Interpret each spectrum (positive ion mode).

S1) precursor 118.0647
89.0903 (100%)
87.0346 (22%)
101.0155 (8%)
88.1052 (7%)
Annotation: Best ion formula, uncertain: C8H8N+. This scan alone may not settle the call. Much of the strong signal is not assigned to this ion. Retention 8.8 min.

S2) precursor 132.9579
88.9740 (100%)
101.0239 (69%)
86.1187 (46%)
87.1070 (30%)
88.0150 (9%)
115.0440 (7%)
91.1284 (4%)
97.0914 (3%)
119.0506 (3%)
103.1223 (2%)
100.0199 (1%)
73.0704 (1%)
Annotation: Reads as inorganic or metal-containing ion. This scan alone may not settle the call. Estimated probability 0.68. Retention 9.0 min.

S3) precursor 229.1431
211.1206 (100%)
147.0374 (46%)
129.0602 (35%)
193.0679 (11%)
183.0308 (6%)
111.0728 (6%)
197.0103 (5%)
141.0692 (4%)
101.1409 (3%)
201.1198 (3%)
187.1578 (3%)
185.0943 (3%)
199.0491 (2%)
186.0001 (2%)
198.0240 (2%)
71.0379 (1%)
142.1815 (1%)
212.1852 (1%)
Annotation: Best ion formula, uncertain: C12H21O4+. This scan alone may not settle the call. Much of the strong signal is not assigned to this ion. Retention 9.0 min.

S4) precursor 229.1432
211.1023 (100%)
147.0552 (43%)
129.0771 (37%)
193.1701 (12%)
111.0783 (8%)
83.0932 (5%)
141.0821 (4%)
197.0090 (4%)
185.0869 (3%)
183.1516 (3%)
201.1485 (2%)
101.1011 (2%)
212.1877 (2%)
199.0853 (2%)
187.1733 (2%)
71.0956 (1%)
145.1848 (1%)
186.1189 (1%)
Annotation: Best ion formula, uncertain: C12H21O4+. This scan alone may not settle the call. Much of the strong signal is not assigned to this ion. Retention 8.8 min.

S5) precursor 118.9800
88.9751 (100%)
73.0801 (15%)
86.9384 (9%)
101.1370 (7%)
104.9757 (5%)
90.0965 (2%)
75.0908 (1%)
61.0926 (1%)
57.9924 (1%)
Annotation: Reads as inorganic or metal-containing ion. This scan alone may not settle the call. Estimated probability 0.78. Retention 9.1 min.

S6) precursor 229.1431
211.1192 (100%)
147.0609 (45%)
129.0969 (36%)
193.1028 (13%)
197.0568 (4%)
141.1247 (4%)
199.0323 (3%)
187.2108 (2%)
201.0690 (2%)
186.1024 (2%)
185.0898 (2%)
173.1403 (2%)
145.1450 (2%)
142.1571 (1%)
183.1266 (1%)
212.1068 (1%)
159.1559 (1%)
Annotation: Ion formula C12H21O4+; adduct and structure open. This scan alone may not settle the call. Much of the strong signal is not assigned to this ion. Retention 8.7 min.

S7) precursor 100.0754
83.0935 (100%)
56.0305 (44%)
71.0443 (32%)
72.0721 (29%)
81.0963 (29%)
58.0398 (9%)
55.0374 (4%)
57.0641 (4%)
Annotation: Best ion formula, uncertain: C5H10NO+. This scan alone may not settle the call. Much of the strong signal is not assigned to this ion. Retention 8.7 min.

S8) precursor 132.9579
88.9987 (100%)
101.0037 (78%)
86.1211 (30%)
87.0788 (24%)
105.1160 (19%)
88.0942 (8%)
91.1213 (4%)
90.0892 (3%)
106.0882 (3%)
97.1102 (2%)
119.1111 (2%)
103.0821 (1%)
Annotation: Reads as inorganic or metal-containing ion. This scan alone may not settle the call. Estimated probability 0.55. Retention 9.1 min.

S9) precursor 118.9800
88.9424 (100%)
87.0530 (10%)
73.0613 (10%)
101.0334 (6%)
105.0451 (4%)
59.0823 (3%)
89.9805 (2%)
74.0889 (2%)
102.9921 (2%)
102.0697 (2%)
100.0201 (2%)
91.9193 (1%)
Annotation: Reads as inorganic or metal-containing ion. This scan alone may not settle the call. Estimated probability 0.78. Retention 9.0 min.

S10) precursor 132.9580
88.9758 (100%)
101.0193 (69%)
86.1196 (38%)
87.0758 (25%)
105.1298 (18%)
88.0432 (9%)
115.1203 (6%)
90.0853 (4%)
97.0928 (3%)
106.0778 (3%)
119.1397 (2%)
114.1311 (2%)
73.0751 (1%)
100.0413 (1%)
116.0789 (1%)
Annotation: Reads as inorganic or metal-containing ion. This scan alone may not settle the call. Estimated probability 0.72. Retention 9.0 min.

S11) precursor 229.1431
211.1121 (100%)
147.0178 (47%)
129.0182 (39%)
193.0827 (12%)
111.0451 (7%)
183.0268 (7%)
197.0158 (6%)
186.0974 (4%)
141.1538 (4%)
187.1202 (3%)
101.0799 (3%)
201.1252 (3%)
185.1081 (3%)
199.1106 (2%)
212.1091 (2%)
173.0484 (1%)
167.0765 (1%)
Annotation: Ion formula C12H21O4+; adduct and structure open. This scan alone may not settle the call. Much of the strong signal is not assigned to this ion. Retention 9.1 min.

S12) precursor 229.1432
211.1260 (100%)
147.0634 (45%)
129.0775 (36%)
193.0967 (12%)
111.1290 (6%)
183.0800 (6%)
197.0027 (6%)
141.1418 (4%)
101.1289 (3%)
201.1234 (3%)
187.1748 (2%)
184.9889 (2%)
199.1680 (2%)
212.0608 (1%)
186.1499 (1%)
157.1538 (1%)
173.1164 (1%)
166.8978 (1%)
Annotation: Best ion formula, uncertain: C12H21O4+. This scan alone may not settle the call. Much of the strong signal is not assigned to this ion. Retention 9.0 min.

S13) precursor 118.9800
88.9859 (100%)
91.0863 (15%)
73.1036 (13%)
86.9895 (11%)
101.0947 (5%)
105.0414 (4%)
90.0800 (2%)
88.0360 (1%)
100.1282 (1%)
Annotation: Reads as inorganic or metal-containing ion. This scan alone may not settle the call. Estimated probability 0.78. Retention 8.7 min.

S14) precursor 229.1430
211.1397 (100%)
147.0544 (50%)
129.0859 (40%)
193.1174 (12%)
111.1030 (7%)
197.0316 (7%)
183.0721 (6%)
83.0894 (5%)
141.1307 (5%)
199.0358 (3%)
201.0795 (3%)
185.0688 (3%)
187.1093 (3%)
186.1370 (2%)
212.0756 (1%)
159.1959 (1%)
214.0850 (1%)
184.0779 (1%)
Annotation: Ion C12H21O4+, likely [M+H]+ of C12H20O4; structure open. Much of the strong signal is not assigned to this ion. Retention 9.0 min.

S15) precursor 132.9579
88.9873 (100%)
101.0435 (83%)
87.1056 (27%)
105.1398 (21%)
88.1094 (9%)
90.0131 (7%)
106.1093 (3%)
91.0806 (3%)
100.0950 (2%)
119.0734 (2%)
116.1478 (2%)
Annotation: Reads as inorganic or metal-containing ion. This scan alone may not settle the call. Estimated probability 0.61. Retention 9.0 min.

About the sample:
Organism: Homo sapiens
Mass spectrometer: LTQ Orbitrap Velos (Thermo Scientific)
This injection: material: maternal plasma
Data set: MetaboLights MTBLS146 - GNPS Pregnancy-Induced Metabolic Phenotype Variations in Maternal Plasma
